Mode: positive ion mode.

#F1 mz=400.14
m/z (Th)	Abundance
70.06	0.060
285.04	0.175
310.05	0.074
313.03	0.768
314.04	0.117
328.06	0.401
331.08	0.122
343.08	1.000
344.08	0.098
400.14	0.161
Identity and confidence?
Reads as iron adduct ion (FeC14H32O9+). Observed at 2.5 min.

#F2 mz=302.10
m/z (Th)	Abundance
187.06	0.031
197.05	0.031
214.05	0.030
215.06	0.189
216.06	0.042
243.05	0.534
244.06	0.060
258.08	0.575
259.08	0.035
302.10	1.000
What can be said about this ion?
C16H16NO5+; most likely C16H15NO5 as [M+H]+. No structure assigned. Observed at 2.8 min.
Chance of each structure for C16H15NO5 [M+H]+: Cylindrocarpyridone A, COc1cc(=O)c2cn(CCO)c(O)c3c(=O)cc(C)c1c23 0.11; not listed 0.89

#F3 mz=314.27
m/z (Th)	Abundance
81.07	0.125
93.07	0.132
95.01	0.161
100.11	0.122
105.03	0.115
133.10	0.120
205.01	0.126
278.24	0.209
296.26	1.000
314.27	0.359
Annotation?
Tentative composition C18H36NO3+. Observed at 2.9 min.

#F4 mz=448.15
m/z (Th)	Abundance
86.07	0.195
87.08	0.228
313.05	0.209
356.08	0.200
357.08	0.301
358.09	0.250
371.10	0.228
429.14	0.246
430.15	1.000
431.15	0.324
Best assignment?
Tentative composition C24H22N3O6+. Another ion of the same compound would help confirm this. Observed at 2.9 min.

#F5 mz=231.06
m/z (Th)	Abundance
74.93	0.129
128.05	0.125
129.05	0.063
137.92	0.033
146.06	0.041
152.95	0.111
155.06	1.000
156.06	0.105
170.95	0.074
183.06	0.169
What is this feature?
Tentative composition C12H11N2OS+. Observed at 3.3 min.

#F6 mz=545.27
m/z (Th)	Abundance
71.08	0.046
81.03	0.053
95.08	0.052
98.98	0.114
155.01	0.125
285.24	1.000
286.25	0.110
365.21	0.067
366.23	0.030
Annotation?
Likely the lipid LPI 14:0 (C23H45O12P, [M+H]+). Observed at 3.5 min.

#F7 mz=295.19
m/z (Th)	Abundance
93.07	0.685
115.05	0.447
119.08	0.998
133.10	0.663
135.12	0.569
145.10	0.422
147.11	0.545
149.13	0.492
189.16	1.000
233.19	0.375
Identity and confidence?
Tentative composition C17H27O4+. Observed at 3.5 min.

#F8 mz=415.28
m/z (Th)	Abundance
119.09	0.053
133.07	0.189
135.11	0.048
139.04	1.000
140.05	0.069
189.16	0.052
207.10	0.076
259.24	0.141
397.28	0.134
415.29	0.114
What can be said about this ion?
C26H39O4+; most likely C26H38O4 as [M+H]+. No structure assigned. Observed at 3.7 min.
Chance of each structure for C26H38O4 [M+H]+: Chevalone E, Cc1cc(=O)c2c(o1)OC1(C)CCC3C(C)(CCC4C(C)(C)C(O)CCC43C)C1C2 0.08; Sartorypyrone C, CC1=C(Cc2c(O)cc(C)oc2=O)C2(C)CCC3C(C)(C)C(O)CCC3(C)C2CC1 0.06; sartorypyrone D, C=C1CCC(O)C(C)(C)C1CCC(C)=CCCC(C)=CCc1c(O)cc(C)oc1=O 0.06; not listed 0.80

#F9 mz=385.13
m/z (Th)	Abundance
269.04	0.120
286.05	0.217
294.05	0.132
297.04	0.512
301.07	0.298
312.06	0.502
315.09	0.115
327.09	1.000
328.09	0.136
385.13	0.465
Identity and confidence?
[M+H]+ of C21H20O7; a weak lead is COc1c2c(c(O)c3c(=O)c4c(OC)cccc4oc13)C1CCCC(C)(O2)O1 or something close to it. Class: Benzopyrans. Observed at 3.8 min.
Chance of each structure for C21H20O7 [M+H]+: COc1c2c(c(O)c3c(=O)c4c(OC)cccc4oc13)C1CCCC(C)(O2)O1 0.37; not listed 0.63

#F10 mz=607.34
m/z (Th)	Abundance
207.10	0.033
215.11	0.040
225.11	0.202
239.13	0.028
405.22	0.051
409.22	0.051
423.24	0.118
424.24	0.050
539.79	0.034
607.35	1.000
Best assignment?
Tentative composition C31H52NaO10+. Observed at 3.8 min.
Chance of each structure for C31H52O10 [M+Na]+: CCC(O)CC1CCC(C(C)C(=O)OC(C)CC2CCC(C(C)C(=O)OC(C)CC3CCC(C(C)C(=O)O)O3)O2)O1 0.39; not listed 0.61

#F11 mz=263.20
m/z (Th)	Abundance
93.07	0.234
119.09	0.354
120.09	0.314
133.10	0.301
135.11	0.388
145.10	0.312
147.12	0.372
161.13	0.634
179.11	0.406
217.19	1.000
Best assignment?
The ion is C17H27O2+. Observed at 4.3 min.

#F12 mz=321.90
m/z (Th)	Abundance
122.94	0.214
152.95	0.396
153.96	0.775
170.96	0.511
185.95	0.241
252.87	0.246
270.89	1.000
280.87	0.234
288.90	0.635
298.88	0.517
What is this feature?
Reads as inorganic or metal-containing ion. Observed at 5.9 min.

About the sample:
Acquired on: Maxis II HD Bruker q-TOF
Run details: run type: standard
Project: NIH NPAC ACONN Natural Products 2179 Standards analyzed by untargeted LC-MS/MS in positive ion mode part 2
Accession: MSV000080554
